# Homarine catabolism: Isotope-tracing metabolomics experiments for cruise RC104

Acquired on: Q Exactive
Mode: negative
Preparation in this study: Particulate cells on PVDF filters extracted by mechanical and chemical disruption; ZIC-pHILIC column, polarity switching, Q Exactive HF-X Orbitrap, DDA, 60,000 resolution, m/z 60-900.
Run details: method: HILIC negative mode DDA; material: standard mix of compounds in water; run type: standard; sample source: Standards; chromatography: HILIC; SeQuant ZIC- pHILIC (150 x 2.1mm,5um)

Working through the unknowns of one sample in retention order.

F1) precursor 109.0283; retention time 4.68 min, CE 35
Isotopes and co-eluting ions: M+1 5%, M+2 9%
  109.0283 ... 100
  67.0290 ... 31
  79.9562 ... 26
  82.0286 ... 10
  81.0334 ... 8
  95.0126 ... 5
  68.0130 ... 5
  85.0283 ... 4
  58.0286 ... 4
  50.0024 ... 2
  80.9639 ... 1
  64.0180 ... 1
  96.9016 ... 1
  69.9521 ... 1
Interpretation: Best ion formula, uncertain: C6H5O2-.

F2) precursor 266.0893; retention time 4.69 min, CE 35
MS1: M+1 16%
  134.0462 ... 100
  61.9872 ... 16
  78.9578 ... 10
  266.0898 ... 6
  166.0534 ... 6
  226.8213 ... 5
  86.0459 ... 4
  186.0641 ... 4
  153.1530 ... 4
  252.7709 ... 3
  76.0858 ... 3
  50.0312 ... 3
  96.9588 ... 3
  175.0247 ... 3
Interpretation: Mass differences fit C5H8O4 to 134.0462. Formula: undetermined. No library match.

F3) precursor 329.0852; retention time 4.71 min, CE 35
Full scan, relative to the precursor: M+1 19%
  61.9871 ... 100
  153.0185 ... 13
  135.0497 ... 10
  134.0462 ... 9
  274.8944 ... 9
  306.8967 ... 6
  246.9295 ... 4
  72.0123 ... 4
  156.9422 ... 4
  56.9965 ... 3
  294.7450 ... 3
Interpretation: Formula: undetermined. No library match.

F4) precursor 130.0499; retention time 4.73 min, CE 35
  74.0235 ... 100 C2H4NO2-
  65.0133 ... 14
  130.0495 ... 11 C5H8NO3- (precursor)
  86.0600 ... 8 C4H8NO-
  89.0133 ... 6
  103.0292 ... 2
Interpretation: C5H8NO3-; most likely C5H9NO3 as [M-H]-. No structure assigned.
Possible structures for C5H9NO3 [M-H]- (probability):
- 4-hydroxyproline, O=C(O)C1CC(O)CN1: 14%
- something else: 86%

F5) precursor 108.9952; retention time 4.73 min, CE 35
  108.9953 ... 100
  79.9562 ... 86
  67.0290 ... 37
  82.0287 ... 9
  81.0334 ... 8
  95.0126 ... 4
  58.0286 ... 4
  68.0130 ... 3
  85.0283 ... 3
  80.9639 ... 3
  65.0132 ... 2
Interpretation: C2H5O3S-; most likely C2H6O3S as [M-H]-. No structure assigned. The spectrum may be mixed.
Possible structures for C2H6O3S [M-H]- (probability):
- Ethanesulfonic acid, CCS(=O)(=O)O: 14%
- CC=S(=O)(O)O: 14%
- something else: 72%

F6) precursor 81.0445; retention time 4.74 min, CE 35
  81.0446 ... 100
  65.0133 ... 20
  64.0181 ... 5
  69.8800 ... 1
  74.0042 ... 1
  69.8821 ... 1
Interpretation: Mass differences fit NH3 to 64.0181. Low-mass fragments fit 64.0181 C4H2N-. Formula: undetermined. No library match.

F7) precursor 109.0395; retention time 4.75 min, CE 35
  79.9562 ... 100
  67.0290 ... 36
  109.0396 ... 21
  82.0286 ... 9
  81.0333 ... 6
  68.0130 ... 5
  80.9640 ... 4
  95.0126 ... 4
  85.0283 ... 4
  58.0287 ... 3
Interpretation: Mass differences fit C2H2O to 67.0290. Low-mass fragments fit 82.0286 C4H4NO-, 81.0333 C5H5O-, 67.0290 C3H3N2-. Formula: undetermined. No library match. The spectrum may be mixed.

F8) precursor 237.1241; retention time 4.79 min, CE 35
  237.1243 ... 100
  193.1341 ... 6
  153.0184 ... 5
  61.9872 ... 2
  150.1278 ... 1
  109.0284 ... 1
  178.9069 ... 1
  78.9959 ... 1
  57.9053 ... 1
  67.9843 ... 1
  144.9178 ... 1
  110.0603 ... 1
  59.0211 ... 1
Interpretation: Low-mass fragments fit 110.0603 C6H8NO-, 109.0284 C6H5O2-. Formula: undetermined. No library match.
